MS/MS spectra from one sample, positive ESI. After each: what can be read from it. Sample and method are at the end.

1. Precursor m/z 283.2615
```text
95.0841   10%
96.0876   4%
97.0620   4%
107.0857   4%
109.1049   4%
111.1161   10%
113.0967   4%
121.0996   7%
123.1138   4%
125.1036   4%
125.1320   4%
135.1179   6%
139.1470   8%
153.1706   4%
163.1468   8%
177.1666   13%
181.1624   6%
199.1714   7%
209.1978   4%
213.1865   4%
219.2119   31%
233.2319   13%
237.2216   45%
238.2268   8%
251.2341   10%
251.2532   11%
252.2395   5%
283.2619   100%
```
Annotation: Composition C18H35O2+; not identified further. This scan alone may not settle the call. Elutes at 501 s.

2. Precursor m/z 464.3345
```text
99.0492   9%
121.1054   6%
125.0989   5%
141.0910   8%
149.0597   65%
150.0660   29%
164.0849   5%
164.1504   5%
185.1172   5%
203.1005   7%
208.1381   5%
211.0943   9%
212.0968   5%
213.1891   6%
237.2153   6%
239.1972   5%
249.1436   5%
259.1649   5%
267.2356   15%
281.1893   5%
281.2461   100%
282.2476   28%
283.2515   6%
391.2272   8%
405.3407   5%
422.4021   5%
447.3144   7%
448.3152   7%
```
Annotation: Tentative composition C27H46NO5+. Confidence 0.83. Elutes at 505 s.
Assigned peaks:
141.0910 C8H13O2+
149.0597 C9H9O2+
185.1172 C10H17O3+
281.2461 C18H33O2+

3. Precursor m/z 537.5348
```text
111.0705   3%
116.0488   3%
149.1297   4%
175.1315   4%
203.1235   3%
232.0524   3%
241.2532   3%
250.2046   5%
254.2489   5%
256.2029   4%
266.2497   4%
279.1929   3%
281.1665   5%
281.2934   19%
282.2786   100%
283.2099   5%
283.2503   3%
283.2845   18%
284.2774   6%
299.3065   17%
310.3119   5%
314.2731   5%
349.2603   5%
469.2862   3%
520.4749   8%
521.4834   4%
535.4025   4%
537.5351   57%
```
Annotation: [M+H]+ of C34H68N2O2; a weak lead is N-[2-(hexadecanoylamino)ethyl]hexadecanamide, CCCCCCCCCCCCCCCC(=O)NCCNC(=O)CCCCCCCCCCCCCCC or something close to it. Confidence 0.65. Elutes at 505 s.
Assigned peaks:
281.2934 C18H37N2+
282.2786 C18H36NO+
537.5351 C34H69N2O2+ precursor
Structure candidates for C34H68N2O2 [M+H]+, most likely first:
N-[2-(hexadecanoylamino)ethyl]hexadecanamide, CCCCCCCCCCCCCCCC(=O)NCCNC(=O)CCCCCCCCCCCCCCC: 65%
other: 35%

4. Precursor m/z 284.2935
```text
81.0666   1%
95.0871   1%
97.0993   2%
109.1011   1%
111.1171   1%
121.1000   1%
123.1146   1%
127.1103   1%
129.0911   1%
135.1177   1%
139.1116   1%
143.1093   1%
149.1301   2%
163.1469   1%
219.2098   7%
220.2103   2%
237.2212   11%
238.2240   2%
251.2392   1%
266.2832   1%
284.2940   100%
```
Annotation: Tentative composition C18H38NO+. This scan alone may not settle the call. Elutes at 507 s.

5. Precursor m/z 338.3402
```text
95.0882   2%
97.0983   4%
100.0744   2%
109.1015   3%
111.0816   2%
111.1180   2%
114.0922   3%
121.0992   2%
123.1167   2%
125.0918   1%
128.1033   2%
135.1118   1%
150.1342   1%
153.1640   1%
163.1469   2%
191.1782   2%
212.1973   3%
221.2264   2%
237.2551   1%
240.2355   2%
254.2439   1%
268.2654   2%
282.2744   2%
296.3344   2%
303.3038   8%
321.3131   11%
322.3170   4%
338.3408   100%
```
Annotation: Probably FA 22:1 amide, C22H43NO, as [M+H]+. Elutes at 507 s.

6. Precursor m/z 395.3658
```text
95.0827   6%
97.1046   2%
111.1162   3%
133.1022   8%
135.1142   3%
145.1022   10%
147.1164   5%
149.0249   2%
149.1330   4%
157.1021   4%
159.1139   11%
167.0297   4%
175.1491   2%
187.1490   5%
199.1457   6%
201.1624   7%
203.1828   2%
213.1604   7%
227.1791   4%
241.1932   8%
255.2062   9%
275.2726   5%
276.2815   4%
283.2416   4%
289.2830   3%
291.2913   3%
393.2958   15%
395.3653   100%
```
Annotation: Composition C29H47+; not identified further. Elutes at 507 s.

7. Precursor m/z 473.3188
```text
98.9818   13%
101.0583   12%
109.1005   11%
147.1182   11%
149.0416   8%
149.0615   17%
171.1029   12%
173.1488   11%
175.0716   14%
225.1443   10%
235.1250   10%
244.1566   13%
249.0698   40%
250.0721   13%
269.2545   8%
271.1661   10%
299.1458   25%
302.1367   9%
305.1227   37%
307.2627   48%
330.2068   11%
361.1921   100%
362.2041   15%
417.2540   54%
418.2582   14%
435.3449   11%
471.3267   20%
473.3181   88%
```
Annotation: Tentative composition C29H46O3P+. This scan alone may not settle the call. Elutes at 509 s.

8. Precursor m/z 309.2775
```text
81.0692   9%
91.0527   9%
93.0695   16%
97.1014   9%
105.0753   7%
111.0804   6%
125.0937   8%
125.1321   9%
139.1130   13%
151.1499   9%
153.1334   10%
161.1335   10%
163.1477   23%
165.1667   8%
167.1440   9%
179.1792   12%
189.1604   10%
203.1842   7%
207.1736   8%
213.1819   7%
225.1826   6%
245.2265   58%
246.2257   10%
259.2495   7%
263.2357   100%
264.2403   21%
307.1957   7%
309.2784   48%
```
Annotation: A weak lead: FA 18:2 ethyl ester, C20H36O2, [M+H]+. Confidence 0.58. Elutes at 510 s.
Assigned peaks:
81.0692 C6H9+
93.0695 C7H9+
97.1014 C7H13+
111.0804 C7H11O+
125.1321 C9H17+
163.1477 C12H19+
179.1792 C13H23+
207.1736 C14H23O+
245.2265 C18H29+ loss of C2H8O2
263.2357 C18H31O+ loss of C2H6O
309.2784 C20H37O2+ precursor

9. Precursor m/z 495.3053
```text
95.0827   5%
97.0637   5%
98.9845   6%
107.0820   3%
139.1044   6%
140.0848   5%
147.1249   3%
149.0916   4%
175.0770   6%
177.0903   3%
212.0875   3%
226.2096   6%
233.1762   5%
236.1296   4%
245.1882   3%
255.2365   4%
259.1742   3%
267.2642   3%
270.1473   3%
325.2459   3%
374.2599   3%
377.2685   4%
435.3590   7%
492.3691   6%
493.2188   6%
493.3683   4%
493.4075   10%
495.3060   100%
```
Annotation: Tentative composition C24H48O8P+. This scan alone may not settle the call. Elutes at 510 s.

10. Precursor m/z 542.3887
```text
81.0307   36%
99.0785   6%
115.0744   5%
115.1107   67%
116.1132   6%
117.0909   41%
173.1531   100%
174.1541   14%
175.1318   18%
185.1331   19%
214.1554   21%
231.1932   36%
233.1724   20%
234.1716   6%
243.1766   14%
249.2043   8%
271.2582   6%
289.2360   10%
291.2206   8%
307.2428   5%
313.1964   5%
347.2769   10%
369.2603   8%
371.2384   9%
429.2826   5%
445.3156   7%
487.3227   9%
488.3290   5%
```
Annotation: Small ions: 173.1531 C10H21O2+, 117.0909 C6H13O2+. Elutes at 511 s.

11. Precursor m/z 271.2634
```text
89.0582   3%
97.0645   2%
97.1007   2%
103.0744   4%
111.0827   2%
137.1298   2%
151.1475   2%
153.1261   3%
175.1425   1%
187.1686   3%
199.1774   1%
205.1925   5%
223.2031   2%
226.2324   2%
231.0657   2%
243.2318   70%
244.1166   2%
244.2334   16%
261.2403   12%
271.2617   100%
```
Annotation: Ion C17H35O2+, likely [M+H]+ of C17H34O2; structure open. Class: Fatty Acyls. Confidence 0.94. Elutes at 513 s.
Assigned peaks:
103.0744 C5H11O2+
187.1686 C11H23O2+ loss of C6H12
243.2318 C15H31O2+ loss of C2H4
271.2617 C17H35O2+ precursor
Structure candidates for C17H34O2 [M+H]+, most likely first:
Ethyl pentadecanoate, CCCCCCCCCCCCCCC(=O)OCC: 30%
other: 70%

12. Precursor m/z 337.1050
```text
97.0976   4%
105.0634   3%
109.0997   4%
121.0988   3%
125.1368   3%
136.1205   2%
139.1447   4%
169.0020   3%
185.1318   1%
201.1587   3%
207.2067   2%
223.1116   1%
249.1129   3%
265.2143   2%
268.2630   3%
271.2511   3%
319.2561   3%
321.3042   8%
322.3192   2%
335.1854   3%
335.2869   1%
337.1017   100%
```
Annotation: Tentative composition C18H18NaO5+. This scan alone may not settle the call. Elutes at 513 s.

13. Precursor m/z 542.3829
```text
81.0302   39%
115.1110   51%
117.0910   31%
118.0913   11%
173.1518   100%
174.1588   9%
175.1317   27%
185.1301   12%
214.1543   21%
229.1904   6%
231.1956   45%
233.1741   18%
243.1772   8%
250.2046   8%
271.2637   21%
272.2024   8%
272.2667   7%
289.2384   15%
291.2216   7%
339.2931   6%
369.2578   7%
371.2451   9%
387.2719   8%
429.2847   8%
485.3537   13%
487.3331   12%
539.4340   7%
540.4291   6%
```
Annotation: Small ions: 174.1588 C8H20N3O+, 117.0910 C6H13O2+. Elutes at 513 s.

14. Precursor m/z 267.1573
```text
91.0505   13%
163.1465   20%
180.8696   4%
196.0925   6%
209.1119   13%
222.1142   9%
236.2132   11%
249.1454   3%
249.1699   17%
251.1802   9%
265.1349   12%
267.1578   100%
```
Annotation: Composition C15H23O4+; not identified further. This scan alone may not settle the call. Elutes at 518 s.

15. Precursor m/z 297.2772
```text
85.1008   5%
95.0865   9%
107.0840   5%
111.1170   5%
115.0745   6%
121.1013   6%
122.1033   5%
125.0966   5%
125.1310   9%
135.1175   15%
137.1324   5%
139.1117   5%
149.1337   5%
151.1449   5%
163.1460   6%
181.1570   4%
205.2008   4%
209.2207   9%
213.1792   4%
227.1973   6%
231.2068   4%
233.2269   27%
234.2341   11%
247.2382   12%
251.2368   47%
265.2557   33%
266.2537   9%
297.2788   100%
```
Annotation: Composition C19H37O2+; not identified further. This scan alone may not settle the call. Elutes at 519 s.

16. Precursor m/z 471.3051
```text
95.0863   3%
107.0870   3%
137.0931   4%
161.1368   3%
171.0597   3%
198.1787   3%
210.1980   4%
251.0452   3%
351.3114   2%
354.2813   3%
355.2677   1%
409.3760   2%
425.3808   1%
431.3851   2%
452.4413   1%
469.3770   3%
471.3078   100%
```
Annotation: Tentative composition C27H44NaO5+. This ion alone may not settle the call. Elutes at 523 s.

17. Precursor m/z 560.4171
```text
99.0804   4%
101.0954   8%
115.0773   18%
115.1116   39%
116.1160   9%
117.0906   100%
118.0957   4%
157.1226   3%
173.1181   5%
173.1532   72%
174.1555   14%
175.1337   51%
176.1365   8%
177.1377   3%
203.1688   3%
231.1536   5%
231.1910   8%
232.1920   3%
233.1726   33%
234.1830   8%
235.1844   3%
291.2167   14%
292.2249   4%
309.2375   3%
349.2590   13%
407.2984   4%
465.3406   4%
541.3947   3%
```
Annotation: Small ions: 173.1532 C10H21O2+, 115.1116 C7H15O+. Elutes at 524 s.

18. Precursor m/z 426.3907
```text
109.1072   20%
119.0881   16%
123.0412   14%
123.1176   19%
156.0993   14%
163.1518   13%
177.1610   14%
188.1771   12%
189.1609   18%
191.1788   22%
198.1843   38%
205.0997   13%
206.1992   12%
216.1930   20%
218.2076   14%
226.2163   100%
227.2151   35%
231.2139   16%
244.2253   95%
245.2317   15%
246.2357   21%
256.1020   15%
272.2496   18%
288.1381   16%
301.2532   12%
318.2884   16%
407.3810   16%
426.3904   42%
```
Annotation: Tentative composition C26H52NO3+. This scan alone may not settle the call. Elutes at 524 s.

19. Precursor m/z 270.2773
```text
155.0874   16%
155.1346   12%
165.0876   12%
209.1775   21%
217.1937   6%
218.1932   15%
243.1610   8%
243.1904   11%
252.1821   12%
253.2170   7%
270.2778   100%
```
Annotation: Tentative composition C17H36NO+. This scan alone may not settle the call. Elutes at 526 s.

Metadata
Organism: Homo sapiens
Instrument: maXis
Preparation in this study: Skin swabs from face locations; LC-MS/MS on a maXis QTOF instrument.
Material: facial skin swab
Treatment: Colgate facial cleanser
Time: day 1, 24 hours after first use
Data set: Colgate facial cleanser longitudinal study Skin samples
Keywords: Facial cleanser, skin, temporal
Repository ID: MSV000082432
